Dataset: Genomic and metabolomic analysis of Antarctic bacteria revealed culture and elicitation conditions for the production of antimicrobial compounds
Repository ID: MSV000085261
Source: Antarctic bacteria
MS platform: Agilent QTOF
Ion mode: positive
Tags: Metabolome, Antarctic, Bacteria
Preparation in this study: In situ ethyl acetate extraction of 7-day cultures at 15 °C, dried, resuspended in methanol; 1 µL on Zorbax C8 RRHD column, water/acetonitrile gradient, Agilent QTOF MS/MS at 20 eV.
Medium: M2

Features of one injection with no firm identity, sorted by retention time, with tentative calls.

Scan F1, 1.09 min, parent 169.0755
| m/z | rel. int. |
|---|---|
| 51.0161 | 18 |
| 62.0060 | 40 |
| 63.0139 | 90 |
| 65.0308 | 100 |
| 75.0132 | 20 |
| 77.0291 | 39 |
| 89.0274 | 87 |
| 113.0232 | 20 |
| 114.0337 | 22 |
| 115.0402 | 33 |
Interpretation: Ion formula C11H9N2+; adduct and structure open. A better scan would help confirm this. Some main peaks are unassigned, so the spectrum may be mixed.

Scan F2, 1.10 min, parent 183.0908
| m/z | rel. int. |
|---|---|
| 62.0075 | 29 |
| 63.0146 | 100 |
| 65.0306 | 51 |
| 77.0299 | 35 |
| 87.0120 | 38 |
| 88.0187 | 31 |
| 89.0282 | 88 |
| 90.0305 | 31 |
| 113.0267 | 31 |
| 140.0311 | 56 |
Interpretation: Tentative composition C12H11N2+. A better scan would help confirm this. Some main peaks are unassigned, so the spectrum may be mixed.

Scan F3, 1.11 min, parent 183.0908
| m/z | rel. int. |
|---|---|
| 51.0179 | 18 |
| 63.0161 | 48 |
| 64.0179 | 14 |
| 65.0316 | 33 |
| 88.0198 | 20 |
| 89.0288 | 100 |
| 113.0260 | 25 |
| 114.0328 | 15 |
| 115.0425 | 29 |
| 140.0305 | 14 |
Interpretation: Tentative composition C12H11N2+. A better scan would help confirm this. Some main peaks are unassigned, so the spectrum may be mixed.

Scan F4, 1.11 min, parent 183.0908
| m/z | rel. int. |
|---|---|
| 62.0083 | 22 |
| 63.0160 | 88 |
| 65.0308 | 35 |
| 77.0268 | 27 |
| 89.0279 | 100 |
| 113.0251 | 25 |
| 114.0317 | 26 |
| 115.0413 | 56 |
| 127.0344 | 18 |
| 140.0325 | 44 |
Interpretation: Tentative composition C12H11N2+. A better scan would help confirm this. Some main peaks are unassigned, so the spectrum may be mixed.

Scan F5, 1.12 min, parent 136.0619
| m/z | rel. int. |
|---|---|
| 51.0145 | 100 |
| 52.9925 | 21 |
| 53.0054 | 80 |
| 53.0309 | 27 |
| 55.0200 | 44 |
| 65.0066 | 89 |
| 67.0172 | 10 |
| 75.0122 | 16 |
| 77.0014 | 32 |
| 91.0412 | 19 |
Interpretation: Tentative composition C5H6N5+. A better scan would help confirm this. Some main peaks are unassigned, so the spectrum may be mixed.

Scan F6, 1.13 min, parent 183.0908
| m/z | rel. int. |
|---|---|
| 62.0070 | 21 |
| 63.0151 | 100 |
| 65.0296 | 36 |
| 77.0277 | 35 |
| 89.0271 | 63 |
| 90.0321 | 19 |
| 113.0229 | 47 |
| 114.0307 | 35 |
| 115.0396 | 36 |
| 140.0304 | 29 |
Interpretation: Tentative composition C12H11N2+. A better scan would help confirm this. Some main peaks are unassigned, so the spectrum may be mixed.

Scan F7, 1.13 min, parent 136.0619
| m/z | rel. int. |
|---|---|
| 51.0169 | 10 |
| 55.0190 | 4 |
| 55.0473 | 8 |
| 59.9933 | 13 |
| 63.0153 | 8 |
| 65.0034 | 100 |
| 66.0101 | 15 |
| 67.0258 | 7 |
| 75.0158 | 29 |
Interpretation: Tentative composition C5H6N5+. A better scan would help confirm this. Some main peaks are unassigned, so the spectrum may be mixed.

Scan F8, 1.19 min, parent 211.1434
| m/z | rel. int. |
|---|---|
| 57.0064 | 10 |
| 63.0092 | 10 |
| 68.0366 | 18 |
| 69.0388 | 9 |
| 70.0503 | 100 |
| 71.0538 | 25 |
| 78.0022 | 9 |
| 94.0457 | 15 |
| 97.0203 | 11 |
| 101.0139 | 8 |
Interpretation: Tentative composition C11H19N2O2+. A better scan would help confirm this. Some main peaks are unassigned, so the spectrum may be mixed.

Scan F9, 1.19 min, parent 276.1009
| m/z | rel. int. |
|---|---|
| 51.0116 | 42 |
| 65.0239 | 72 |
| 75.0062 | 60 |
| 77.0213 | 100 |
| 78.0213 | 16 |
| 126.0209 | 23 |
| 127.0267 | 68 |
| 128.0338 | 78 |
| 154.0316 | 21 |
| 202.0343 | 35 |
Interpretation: Small ions: 75.0062 C2H3O3+. Candidate ion formulas, none certain: C10H18N3O4S+, score 0.16. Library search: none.

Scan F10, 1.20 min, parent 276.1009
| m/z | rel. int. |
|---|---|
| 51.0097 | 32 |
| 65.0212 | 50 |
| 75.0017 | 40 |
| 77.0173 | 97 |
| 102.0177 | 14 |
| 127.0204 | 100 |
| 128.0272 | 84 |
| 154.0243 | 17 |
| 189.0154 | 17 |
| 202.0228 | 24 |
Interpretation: Small ions: 102.0177 C3H4NO3+. Candidate ion formulas, none certain: C10H18N3O4S+, score 0.21. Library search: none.

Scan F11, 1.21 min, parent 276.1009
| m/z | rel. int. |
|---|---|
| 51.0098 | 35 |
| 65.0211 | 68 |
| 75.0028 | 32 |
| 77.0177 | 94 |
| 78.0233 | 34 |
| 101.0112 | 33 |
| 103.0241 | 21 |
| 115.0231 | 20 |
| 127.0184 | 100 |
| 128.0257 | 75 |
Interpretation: Formula: undetermined. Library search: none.

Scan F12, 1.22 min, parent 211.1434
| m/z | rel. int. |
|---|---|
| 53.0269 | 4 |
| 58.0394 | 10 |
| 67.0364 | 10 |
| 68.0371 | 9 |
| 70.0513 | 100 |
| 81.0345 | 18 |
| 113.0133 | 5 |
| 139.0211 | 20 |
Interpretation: Tentative composition C11H19N2O2+. A better scan would help confirm this. (p = 0.76).
Peaks:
81.0345 C5H5O+

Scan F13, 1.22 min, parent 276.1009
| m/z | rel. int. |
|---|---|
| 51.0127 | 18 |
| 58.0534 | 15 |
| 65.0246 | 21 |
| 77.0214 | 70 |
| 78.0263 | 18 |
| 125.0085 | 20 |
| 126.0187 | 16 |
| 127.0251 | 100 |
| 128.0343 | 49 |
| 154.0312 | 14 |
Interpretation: Small ions: 126.0187 C5H4NO3+, 77.0214 C2H5O3+. Candidate ion formulas, none certain: C10H18N3O4S+, score 0.14. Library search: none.

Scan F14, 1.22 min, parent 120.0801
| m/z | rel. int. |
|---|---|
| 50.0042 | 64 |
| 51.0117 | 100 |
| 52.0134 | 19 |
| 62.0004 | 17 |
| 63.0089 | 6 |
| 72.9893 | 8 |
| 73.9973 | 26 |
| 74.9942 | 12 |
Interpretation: Ion formula C8H10N+; adduct and structure open. A better scan would help confirm this. Some main peaks are unassigned, so the spectrum may be mixed.

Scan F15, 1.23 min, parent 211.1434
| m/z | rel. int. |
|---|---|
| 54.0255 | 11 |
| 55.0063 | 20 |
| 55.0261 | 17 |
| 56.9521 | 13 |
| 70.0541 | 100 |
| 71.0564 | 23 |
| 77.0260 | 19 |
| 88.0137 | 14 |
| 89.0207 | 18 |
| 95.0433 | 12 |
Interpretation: Tentative composition C11H19N2O2+. A better scan would help confirm this. Some main peaks are unassigned, so the spectrum may be mixed.

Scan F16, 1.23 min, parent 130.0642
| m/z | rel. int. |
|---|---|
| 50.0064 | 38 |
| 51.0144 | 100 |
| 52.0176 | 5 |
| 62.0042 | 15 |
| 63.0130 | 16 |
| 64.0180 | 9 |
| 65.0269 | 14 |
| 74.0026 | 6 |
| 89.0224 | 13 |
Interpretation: Tentative composition C9H8N+. Some main peaks are unassigned, so the spectrum may be mixed.

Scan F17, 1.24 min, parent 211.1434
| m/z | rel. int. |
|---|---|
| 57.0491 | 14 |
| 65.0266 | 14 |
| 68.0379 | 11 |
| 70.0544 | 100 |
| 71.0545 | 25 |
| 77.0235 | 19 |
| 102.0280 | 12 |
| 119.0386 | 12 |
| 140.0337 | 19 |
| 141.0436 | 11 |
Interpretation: Tentative composition C11H19N2O2+. A better scan would help confirm this. Some main peaks are unassigned, so the spectrum may be mixed.

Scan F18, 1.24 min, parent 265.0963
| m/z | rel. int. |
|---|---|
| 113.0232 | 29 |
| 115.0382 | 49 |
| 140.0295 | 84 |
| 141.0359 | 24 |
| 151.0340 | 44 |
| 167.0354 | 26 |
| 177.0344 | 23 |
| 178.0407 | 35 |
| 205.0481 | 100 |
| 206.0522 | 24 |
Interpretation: Ion formula C16H13N2O2+; adduct and structure open. A better scan would help confirm this. Some main peaks are unassigned, so the spectrum may be mixed.

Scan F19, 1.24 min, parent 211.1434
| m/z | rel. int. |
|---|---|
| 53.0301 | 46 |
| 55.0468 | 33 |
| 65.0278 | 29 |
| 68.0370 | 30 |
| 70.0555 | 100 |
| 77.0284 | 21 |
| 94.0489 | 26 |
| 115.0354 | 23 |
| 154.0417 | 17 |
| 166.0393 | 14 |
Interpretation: Tentative composition C11H19N2O2+. A better scan would help confirm this. Some main peaks are unassigned, so the spectrum may be mixed.

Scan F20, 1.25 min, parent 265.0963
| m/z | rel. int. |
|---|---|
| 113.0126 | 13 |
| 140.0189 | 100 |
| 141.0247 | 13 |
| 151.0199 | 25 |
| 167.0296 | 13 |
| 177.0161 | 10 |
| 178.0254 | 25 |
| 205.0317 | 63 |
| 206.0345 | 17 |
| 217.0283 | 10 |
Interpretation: Ion formula C16H13N2O2+; adduct and structure open. A better scan would help confirm this. Some main peaks are unassigned, so the spectrum may be mixed.

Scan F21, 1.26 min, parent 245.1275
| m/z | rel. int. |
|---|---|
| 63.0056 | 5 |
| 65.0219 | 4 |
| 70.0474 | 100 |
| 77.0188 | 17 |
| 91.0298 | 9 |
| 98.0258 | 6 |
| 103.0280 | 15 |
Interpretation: Tentative composition C14H17N2O2+. A better scan would help confirm this. Some main peaks are unassigned, so the spectrum may be mixed.

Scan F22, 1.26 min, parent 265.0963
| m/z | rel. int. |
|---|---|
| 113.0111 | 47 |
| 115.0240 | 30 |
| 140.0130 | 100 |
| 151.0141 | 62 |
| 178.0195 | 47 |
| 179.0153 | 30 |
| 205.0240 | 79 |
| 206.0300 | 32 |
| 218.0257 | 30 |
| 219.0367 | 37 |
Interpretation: Ion formula C16H13N2O2+; adduct and structure open. A better scan would help confirm this. Some main peaks are unassigned, so the spectrum may be mixed.

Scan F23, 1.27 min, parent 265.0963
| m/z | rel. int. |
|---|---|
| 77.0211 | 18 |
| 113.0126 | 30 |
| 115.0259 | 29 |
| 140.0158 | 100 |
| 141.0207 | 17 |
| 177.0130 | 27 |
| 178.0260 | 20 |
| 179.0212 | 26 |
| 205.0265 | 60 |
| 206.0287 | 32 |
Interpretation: Tentative composition C16H13N2O2+. A better scan would help confirm this. Some main peaks are unassigned, so the spectrum may be mixed.

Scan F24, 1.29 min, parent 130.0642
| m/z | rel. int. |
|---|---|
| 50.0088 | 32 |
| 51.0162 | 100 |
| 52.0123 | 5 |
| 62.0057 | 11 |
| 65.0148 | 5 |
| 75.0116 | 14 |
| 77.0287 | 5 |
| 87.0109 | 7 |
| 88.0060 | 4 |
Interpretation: Tentative composition C9H8N+. Some main peaks are unassigned, so the spectrum may be mixed.

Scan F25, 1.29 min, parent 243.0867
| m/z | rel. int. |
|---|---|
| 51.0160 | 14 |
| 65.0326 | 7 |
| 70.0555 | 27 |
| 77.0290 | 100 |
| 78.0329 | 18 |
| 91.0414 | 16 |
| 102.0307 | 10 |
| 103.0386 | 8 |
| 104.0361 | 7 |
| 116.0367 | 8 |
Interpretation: Ion formula C12H11N4O2+; adduct and structure open. A better scan would help confirm this. Some main peaks are unassigned, so the spectrum may be mixed.

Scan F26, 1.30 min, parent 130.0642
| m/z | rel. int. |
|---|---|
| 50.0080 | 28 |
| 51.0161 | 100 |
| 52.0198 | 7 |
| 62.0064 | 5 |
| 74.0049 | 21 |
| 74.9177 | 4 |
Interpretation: Tentative composition C9H8N+. Some main peaks are unassigned, so the spectrum may be mixed.

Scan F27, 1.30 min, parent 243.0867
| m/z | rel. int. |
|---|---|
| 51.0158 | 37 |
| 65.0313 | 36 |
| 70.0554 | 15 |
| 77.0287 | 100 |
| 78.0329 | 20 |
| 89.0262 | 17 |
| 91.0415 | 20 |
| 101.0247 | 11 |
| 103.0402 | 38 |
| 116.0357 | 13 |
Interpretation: Ion formula C12H11N4O2+; adduct and structure open. A better scan would help confirm this. Some main peaks are unassigned, so the spectrum may be mixed.

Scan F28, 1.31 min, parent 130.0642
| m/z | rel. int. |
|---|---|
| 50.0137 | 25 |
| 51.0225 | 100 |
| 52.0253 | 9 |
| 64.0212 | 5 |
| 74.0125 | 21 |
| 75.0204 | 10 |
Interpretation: Ion formula C9H8N+; adduct and structure open. A better scan would help confirm this. (p = 0.96).
Peaks:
51.0225 C4H3+

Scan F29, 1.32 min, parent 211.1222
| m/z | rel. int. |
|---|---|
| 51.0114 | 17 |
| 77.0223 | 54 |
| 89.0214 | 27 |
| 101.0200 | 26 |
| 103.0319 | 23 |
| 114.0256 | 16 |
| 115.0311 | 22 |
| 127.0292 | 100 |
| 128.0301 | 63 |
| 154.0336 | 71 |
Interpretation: Ion formula C14H15N2+; adduct and structure open. A better scan would help confirm this. Some main peaks are unassigned, so the spectrum may be mixed.

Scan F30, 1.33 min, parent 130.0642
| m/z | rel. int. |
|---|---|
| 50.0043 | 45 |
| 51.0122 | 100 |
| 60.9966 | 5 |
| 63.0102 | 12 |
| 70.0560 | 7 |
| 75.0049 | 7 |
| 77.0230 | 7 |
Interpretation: Tentative composition C9H8N+. Some main peaks are unassigned, so the spectrum may be mixed.
